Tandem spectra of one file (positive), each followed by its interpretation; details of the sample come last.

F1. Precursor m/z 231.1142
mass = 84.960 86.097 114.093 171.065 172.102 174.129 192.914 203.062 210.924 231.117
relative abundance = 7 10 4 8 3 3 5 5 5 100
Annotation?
Unknown. tR 1.7 min.

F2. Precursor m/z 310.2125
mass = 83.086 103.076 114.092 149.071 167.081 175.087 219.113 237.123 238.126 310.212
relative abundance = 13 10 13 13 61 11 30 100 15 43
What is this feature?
Low-mass fragments fit 83.086 C6H11+. Ranked ion formulas (unconfirmed): C16H28N3O3+ (score 0.40, explains 72%). tR 2.0 min.

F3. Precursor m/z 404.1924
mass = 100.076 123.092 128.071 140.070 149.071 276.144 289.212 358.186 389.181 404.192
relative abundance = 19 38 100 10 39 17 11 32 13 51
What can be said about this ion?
Precursor loses CH2O2 to 358.186. Low-mass fragments fit 123.092 C7H11N2+. tR 2.0 min.

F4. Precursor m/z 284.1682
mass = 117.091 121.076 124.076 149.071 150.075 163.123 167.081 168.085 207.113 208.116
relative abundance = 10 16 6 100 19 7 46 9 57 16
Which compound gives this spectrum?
Unknown. tR 2.3 min.

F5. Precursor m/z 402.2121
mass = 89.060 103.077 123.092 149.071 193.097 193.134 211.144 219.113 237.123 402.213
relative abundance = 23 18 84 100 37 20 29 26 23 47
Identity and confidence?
Low-mass fragments fit 123.092 C7H11N2+, 103.077 C5H11O2+, 89.060 C4H9O2+. tR 2.3 min.

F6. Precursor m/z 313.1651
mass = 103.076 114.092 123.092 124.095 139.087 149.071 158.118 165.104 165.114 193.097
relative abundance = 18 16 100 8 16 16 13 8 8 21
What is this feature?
Low-mass fragments fit 123.092 C7H11N2+. Ranked ion formulas (unconfirmed): C17H21N4O2+ (score 0.12, explains 83%). tR 2.3 min.

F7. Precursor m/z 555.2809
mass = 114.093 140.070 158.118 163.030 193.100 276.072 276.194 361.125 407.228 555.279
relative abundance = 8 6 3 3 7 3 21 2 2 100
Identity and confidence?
Best ion formula, uncertain: C23H48KO12+. Another ion of the same compound would help confirm this. tR 2.8 min.
Fragment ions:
555.279: C23H48KO12+ (precursor)
193.100: C10H18KO+

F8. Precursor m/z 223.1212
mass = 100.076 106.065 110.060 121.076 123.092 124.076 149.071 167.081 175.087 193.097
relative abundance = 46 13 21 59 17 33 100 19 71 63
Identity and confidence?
Low-mass fragments fit 123.092 C7H11N2+, 121.076 C7H9N2+, 106.065 C7H8N+. tR 2.8 min.

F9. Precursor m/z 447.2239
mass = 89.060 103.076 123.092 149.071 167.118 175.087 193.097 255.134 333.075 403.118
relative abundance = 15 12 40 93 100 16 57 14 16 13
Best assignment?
Low-mass fragments fit 123.092 C7H11N2+, 89.060 C4H9O2+. Ranked ion formulas (unconfirmed): C22H31N4O6+ (score 0.10, explains 83%). tR 3.0 min.

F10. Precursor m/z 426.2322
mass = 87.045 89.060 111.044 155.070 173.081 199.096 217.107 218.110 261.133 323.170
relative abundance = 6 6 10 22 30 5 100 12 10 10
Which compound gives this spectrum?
Low-mass fragments fit 89.060 C4H9O2+, 87.045 C4H7O2+. tR 3.0 min.

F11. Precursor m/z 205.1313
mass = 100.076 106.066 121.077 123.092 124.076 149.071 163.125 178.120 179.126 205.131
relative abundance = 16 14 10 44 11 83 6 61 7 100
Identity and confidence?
Composition C10H18N2NaO+; not identified further. tR 3.0 min.
Fragment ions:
205.131: C10H18N2NaO+ (precursor)
178.120: C9H17NNaO+ loss of HCN
163.125: C10H15N2+ loss of H3NaO
124.076: C7H10NO+ loss of C3H8NNa
123.092: C7H11N2+ loss of C3H7NaO
121.077: C7H9N2+ loss of C3H9NaO
106.066: C7H8N+ loss of C3H10NNaO
100.076: C5H10NO+

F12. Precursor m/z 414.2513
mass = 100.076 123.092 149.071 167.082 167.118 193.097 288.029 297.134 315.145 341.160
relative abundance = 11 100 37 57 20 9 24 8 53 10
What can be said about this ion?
Low-mass fragments fit 123.092 C7H11N2+. Ranked ion formulas (unconfirmed): C22H32N5O3+ (score 0.25, explains 85%). tR 3.1 min.

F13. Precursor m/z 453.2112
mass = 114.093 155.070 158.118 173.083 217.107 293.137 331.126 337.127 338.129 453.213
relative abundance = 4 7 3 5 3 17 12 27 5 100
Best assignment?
Low-mass fragments fit 114.093 C6H12NO+. tR 3.2 min.

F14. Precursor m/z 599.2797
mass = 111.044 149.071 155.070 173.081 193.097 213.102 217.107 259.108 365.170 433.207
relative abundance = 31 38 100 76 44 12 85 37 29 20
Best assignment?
Ranked ion formulas (unconfirmed): C35H39N2O7+ (score 0.20, explains 94%). tR 3.7 min.

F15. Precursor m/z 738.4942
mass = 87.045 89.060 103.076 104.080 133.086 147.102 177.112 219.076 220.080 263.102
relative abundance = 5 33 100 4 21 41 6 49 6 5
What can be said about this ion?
Low-mass fragments fit 89.060 C4H9O2+, 87.045 C4H7O2+. tR 3.8 min.

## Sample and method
Organism: Homo sapiens
Instrument: Q Exactive
Study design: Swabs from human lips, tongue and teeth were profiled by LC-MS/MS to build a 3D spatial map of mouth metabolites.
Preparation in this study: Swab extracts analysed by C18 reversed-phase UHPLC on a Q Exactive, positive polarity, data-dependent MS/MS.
Material: mouth swab
Method: C18 RP-UHPLC, Q Exactive, positive mode
Data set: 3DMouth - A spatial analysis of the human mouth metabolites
